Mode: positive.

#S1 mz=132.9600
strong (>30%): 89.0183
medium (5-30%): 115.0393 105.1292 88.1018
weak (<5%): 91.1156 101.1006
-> Reads as inorganic or metal-containing ion. A better scan would help confirm this. Retention 5.0 min.

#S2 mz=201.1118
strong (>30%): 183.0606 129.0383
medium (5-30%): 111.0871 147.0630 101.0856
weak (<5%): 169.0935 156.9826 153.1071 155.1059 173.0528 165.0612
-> Best ion formula, uncertain: C10H17O4+. A better scan would help confirm this. Much of the strong signal is not assigned to this ion. Retention 5.1 min.

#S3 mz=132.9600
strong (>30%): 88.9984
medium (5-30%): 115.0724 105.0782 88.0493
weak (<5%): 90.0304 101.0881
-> Reads as inorganic or metal-containing ion. A better scan would help confirm this. Retention 5.0 min.

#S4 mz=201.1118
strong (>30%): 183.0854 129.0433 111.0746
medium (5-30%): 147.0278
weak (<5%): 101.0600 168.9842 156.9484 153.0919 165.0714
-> Best ion formula, uncertain: C10H17O4+. A better scan would help confirm this. Much of the strong signal is not assigned to this ion. Retention 5.0 min.

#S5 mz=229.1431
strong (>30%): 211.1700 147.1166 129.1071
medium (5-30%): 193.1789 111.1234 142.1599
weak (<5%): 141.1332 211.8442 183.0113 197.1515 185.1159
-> Best ion formula, uncertain: C12H21O4+. A better scan would help confirm this. Much of the strong signal is not assigned to this ion. Retention 5.0 min.

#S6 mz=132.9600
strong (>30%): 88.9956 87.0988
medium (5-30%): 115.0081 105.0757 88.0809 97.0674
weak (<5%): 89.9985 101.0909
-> Reads as inorganic or metal-containing ion. A better scan would help confirm this. Retention 5.1 min.

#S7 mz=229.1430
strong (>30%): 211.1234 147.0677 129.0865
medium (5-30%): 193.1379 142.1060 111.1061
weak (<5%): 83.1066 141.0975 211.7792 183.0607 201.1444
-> Best ion formula, uncertain: C12H21O4+. A better scan would help confirm this. Much of the strong signal is not assigned to this ion. Retention 5.1 min.

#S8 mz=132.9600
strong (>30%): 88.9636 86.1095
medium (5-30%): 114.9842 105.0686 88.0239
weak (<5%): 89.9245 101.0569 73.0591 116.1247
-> Reads as inorganic or metal-containing ion. A better scan would help confirm this. Retention 5.0 min.

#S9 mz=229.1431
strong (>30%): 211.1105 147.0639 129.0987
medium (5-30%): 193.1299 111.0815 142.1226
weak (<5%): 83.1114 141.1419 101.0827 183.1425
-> Ion formula C12H21O4+; adduct and structure open. A better scan would help confirm this. Much of the strong signal is not assigned to this ion. Retention 5.0 min.

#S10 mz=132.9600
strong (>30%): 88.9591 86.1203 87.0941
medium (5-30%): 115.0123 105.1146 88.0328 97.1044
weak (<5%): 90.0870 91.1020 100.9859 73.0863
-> Reads as inorganic or metal-containing ion. A better scan would help confirm this. Retention 5.1 min.

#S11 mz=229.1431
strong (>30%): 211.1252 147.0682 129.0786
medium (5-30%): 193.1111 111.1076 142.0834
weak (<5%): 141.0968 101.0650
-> Best ion formula, uncertain: C12H21O4+. A better scan would help confirm this. Much of the strong signal is not assigned to this ion. Retention 5.1 min.

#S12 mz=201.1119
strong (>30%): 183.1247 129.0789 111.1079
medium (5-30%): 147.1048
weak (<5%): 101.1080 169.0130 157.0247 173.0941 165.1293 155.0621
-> Best ion formula, uncertain: C10H17O4+. A better scan would help confirm this. Much of the strong signal is not assigned to this ion. Retention 5.0 min.

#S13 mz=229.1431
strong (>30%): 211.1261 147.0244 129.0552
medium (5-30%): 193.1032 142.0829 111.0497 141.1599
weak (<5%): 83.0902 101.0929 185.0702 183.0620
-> Best ion formula, uncertain: C12H21O4+. A better scan would help confirm this. Much of the strong signal is not assigned to this ion. Retention 5.0 min.

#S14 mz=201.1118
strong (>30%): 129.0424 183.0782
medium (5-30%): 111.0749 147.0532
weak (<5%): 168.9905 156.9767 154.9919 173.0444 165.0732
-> Best ion formula, uncertain: C10H17O4+. A better scan would help confirm this. Much of the strong signal is not assigned to this ion. Retention 5.1 min.

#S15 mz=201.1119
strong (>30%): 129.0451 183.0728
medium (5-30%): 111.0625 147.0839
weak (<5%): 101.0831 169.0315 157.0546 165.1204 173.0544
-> Best ion formula, uncertain: C10H17O4+. A better scan would help confirm this. Much of the strong signal is not assigned to this ion. Retention 5.0 min.

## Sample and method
MS platform: LTQ Orbitrap Velos (Thermo Scientific)
Study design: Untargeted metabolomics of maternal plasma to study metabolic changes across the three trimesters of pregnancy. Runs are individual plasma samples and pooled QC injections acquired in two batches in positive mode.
This injection: run type: pooled QC
Study: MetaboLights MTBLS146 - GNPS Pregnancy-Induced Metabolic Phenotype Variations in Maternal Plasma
